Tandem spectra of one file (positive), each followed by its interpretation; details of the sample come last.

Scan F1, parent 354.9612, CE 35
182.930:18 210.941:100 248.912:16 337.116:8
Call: Reads as inorganic or metal-containing ion. Confidence 0.65. RT 700 s.

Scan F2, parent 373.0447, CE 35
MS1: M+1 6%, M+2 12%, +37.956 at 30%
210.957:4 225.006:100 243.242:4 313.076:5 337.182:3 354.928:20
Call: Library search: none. Candidate ion formulas, none certain: C12H13N4O8S+, score 0.17. RT 704 s.

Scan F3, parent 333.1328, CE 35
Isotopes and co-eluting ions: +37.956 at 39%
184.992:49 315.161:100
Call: Tentative composition C18H21O6+. This scan alone may not settle the call. Some main peaks are unassigned, so the spectrum may be mixed. RT 707 s.

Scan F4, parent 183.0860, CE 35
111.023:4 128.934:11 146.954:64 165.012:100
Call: Composition C6H15O6+; not identified further. This scan alone may not settle the call. Some main peaks are unassigned, so the spectrum may be mixed. The spectrum may be mixed. RT 732 s.

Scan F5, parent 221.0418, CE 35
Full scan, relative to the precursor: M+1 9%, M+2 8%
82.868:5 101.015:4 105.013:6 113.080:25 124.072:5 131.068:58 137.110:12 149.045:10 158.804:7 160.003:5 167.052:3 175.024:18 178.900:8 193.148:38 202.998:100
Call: Composition C6H14KO6+; not identified further. Another ion of the same compound would help confirm this. Some main peaks are unassigned, so the spectrum may be mixed. RT 734 s.

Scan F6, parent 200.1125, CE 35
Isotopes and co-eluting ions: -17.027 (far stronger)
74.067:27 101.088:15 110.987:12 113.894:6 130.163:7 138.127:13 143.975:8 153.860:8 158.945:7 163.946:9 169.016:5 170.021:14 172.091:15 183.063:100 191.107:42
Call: Tentative composition C6H18NO6+. Another ion of the same compound would help confirm this. Some main peaks are unassigned, so the spectrum may be mixed. RT 737 s.

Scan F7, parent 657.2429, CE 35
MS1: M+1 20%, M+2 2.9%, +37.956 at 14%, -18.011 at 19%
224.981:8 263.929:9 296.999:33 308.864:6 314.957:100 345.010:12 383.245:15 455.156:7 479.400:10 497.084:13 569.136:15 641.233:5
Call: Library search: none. Candidate ion formulas, none certain: C28H41N4O12S+, score 0.12. RT 761 s.

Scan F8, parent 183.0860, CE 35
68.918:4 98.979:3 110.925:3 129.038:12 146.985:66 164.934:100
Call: Tentative composition C6H15O6+. Some main peaks are unassigned, so the spectrum may be mixed. The spectrum may be mixed. RT 763 s.

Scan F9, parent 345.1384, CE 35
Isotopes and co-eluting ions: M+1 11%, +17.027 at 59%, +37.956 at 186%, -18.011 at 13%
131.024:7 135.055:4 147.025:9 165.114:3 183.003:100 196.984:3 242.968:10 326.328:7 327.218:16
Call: Tentative composition C12H25O11+. This scan alone may not settle the call. Some main peaks are unassigned, so the spectrum may be mixed. RT 765 s.

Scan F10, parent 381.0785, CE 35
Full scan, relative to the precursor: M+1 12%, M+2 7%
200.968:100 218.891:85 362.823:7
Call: Reads as inorganic or metal-containing ion. Confidence 0.65. RT 774 s.

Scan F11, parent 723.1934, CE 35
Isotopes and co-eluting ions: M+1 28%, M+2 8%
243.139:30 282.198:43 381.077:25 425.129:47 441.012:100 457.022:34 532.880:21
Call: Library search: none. Candidate ion formulas, none certain: C24H39N2O23+, score 0.35. RT 775 s.

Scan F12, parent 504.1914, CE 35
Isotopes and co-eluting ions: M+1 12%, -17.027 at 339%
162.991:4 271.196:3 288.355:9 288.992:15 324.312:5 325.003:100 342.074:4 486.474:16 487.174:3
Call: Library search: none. Candidate ion formulas, none certain: C26H29F3N3O2S+, score 0.11. RT 792 s.

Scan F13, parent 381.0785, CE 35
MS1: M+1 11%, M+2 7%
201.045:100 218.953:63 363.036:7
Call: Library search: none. Candidate ion formulas, none certain: C13H21N2O7S2+, score 0.54. If right, neutral C13H20N2O7S2, [M+H]+. RT 805 s.

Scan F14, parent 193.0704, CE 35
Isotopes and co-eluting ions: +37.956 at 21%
128.950:4 138.942:4 147.029:100[C5H7O5+] 156.872:74 174.930:20
Call: Tentative composition C7H13O6+. Confidence 0.57. RT 806 s.

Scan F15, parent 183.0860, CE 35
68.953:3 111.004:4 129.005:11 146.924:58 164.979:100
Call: Tentative composition C6H15O6+. This scan alone may not settle the call. Some main peaks are unassigned, so the spectrum may be mixed. The spectrum may be mixed. RT 828 s.

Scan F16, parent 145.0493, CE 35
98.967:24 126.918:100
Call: Tentative composition C6H9O4+. Some main peaks are unassigned, so the spectrum may be mixed. RT 870 s.

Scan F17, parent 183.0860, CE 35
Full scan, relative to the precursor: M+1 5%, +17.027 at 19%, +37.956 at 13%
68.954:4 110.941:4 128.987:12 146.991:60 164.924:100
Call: Tentative composition C6H15O6+. Some main peaks are unassigned, so the spectrum may be mixed. RT 895 s.

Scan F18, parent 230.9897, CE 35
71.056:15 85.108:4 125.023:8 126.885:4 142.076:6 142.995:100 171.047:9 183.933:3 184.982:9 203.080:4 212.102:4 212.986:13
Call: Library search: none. Candidate ion formulas, none certain: C7H7N2O3S2+, score 0.32. The spectrum may be mixed. RT 899 s.

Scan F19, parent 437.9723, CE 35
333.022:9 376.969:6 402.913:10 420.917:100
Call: Reads as inorganic or metal-containing ion. Confidence 0.65. RT 915 s.

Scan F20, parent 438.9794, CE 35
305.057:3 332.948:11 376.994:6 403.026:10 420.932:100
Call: Reads as inorganic or metal-containing ion. This scan alone may not settle the call. Confidence 0.78. RT 917 s.

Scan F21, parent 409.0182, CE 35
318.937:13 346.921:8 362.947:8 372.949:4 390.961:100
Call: Reads as inorganic or metal-containing ion. Confidence 0.80. The spectrum may be mixed. RT 917 s.

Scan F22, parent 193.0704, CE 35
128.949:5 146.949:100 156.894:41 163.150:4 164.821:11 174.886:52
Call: Tentative composition C7H13O6+. This scan alone may not settle the call. Some main peaks are unassigned, so the spectrum may be mixed. RT 947 s.

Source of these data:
Listed for the study as a whole: Petroselinum crispum, blank sample
Acquired on: LTQ-FT (Thermo Fisher Scientific)
This injection: tissue: shoot; organism: Petroselinum crispum; cultivar: Paramount; treatment: greenhouse grown, 15N labeled
Project: LC-MS analysis of parsley
Repository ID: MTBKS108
